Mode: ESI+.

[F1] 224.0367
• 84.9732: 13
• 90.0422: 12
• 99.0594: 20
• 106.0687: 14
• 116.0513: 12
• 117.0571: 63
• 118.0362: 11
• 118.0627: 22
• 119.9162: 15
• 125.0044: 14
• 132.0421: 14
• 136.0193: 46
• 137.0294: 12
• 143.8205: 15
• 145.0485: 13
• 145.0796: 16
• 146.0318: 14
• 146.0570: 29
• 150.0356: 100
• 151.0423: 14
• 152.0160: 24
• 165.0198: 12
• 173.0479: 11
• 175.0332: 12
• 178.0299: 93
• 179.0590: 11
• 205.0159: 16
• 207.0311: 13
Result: C10H10NO3S+; most likely C10H9NO3S as [M+H]+. No structure assigned. Eluted at 3.0 min.

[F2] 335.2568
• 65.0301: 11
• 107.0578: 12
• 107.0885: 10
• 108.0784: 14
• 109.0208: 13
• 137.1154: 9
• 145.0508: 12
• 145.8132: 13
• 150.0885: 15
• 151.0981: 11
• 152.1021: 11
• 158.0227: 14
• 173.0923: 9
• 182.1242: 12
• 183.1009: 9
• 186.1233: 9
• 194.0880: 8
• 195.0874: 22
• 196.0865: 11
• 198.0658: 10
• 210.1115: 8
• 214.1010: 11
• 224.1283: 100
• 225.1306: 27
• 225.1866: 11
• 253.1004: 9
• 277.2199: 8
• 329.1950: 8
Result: Tentative composition C21H35O3+. Some main peaks are unassigned, so the spectrum may be mixed. Eluted at 8.3 min.

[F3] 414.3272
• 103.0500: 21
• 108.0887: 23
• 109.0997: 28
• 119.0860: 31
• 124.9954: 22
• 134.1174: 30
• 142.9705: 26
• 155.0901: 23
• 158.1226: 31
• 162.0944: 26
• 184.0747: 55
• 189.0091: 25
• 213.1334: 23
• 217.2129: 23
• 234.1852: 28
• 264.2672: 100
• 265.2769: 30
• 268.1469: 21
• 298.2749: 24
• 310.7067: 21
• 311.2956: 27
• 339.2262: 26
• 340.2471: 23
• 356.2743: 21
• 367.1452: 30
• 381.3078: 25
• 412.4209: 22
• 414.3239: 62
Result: By mass alone: 134.1174 C6H16NO2+, 119.0860 C9H11+. Formula: undetermined. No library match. Eluted at 8.4 min.

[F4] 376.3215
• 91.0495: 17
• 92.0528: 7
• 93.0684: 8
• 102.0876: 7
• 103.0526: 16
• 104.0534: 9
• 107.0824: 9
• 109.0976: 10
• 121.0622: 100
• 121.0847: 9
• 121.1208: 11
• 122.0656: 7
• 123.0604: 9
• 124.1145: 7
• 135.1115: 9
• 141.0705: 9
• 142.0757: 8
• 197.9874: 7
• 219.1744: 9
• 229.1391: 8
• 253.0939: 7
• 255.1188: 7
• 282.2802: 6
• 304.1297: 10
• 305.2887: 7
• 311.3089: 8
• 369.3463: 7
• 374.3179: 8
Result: The ion is C24H42NO2+. Some main peaks are unassigned, so the spectrum may be mixed. Eluted at 8.6 min.

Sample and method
Study organism: Homo sapiens
MS platform: maXis
Preparation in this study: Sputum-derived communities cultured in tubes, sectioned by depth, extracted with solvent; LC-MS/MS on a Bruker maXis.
Treatment: untreated
Material: sputum culture section
Title: 3D WinCF Tubes
